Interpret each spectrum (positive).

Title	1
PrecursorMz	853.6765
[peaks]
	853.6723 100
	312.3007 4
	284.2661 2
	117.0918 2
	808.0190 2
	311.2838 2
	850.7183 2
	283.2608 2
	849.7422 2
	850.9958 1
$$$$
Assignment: Unassigned. Eluted at 6.5 min.

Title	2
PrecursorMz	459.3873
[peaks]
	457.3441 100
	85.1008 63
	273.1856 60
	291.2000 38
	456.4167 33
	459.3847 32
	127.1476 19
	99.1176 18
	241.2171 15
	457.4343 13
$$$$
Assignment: No annotation. Eluted at 8.1 min.

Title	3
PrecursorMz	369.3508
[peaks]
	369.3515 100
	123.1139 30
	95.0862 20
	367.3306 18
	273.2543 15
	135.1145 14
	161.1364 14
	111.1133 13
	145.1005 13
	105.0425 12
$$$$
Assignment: No confident match or formula. Eluted at 8.5 min.

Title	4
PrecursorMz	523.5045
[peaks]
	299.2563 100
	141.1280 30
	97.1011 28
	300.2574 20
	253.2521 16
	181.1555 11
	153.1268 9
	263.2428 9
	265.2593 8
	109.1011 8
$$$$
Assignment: Likely formula C34H66O3 ([M+H]+, ion C34H67O3+). A better scan would help confirm this. Eluted at 8.7 min.
Fragment ions: 299.2563 C18H35O3+; 253.2521 C17H33O+; 153.1268 C10H17O+; 141.1280 C9H17O+; 109.1011 C8H13+; 97.1011 C7H13+

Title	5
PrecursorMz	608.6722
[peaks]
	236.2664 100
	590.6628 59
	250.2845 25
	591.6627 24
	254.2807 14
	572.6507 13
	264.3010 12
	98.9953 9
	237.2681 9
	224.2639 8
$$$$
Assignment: Ion formula probably C41H86NO+. Much of the strong signal is not assigned to this ion. Eluted at 9.1 min.

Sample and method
Acquired on: maXis
Study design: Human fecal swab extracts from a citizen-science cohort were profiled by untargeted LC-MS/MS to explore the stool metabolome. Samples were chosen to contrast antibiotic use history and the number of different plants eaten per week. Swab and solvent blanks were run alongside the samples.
Sample: run type: blank
Project: AMG 500 09202016
Keywords: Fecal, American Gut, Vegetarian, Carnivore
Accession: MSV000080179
